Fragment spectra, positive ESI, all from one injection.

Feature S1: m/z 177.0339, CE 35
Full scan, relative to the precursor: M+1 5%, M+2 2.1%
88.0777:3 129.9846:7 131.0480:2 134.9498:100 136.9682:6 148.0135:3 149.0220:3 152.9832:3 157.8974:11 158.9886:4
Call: Reads as inorganic or metal-containing ion. This scan alone may not settle the call. Estimated probability 0.78. Elutes at 1.9 min.

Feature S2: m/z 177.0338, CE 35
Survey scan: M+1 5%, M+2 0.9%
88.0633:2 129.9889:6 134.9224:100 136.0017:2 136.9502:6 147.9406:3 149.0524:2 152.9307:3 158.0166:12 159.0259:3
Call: Reads as inorganic or metal-containing ion. This scan alone may not settle the call. Estimated probability 0.78. Elutes at 1.9 min.

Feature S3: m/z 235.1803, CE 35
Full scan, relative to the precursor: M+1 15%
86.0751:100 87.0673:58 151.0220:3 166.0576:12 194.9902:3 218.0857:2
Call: Ion formula probably C14H23N2O+. Some main peaks are unassigned, so the spectrum may be mixed. Elutes at 1.9 min.

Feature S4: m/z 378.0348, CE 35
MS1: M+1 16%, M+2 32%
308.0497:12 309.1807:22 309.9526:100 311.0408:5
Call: Reads as inorganic or metal-containing ion. This scan alone may not settle the call. Estimated probability 0.78. Elutes at 1.9 min.

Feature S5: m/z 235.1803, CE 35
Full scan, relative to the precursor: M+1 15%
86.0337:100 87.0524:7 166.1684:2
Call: Ion formula probably C14H23N2O+. Some main peaks are unassigned, so the spectrum may be mixed. Elutes at 1.9 min.

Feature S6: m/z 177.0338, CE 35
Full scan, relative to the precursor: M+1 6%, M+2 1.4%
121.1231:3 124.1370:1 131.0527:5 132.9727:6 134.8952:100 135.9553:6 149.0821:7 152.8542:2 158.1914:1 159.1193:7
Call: Reads as inorganic or metal-containing ion. This scan alone may not settle the call. Estimated probability 0.78. Elutes at 1.9 min.

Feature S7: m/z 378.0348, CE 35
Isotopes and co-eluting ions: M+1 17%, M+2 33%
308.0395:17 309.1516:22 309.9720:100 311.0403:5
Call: Reads as inorganic or metal-containing ion. This scan alone may not settle the call. Estimated probability 0.78. Elutes at 2.0 min.

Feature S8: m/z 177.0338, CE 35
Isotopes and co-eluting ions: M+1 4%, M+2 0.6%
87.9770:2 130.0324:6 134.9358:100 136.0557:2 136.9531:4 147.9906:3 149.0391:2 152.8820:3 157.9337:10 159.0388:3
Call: Reads as inorganic or metal-containing ion. This scan alone may not settle the call. Estimated probability 0.78. Elutes at 2.0 min.

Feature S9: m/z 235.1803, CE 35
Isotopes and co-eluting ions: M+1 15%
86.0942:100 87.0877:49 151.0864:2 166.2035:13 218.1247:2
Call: Ion formula probably C14H23N2O+. Some main peaks are unassigned, so the spectrum may be mixed. Elutes at 2.0 min.

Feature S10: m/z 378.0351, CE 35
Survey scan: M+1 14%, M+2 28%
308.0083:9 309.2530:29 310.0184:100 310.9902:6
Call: Reads as inorganic or metal-containing ion. This scan alone may not settle the call. Estimated probability 0.78. Elutes at 2.0 min.

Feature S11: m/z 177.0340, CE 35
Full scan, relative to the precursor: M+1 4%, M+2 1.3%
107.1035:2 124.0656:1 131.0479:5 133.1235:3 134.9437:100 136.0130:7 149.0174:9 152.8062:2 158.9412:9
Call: Reads as inorganic or metal-containing ion. This scan alone may not settle the call. Estimated probability 0.78. Elutes at 2.0 min.

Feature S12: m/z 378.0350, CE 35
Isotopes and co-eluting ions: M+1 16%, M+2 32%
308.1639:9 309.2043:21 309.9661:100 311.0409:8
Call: Reads as inorganic or metal-containing ion. This scan alone may not settle the call. Estimated probability 0.78. Elutes at 2.0 min.

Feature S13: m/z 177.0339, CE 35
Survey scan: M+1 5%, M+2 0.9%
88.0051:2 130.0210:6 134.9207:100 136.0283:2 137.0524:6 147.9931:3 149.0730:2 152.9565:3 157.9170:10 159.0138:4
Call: Reads as inorganic or metal-containing ion. This scan alone may not settle the call. Estimated probability 0.78. Elutes at 2.0 min.

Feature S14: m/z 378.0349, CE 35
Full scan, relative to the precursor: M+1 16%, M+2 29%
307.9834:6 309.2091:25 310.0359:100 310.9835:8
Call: Reads as inorganic or metal-containing ion. This scan alone may not settle the call. Estimated probability 0.78. Elutes at 2.1 min.

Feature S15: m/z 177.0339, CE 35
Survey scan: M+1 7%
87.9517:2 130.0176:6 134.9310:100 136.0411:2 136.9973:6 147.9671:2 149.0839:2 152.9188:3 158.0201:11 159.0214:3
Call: Reads as inorganic or metal-containing ion. This scan alone may not settle the call. Estimated probability 0.78. Elutes at 2.1 min.

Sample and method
Listed for the study as a whole: Jatropha curcas, blank sample
Acquired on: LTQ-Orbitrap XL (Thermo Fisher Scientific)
Sample metadata: dev stage: stage 3; tissue: fruit; organism: Jatropha curcas; isolate: KDRI2022_SE15_JC0003
Data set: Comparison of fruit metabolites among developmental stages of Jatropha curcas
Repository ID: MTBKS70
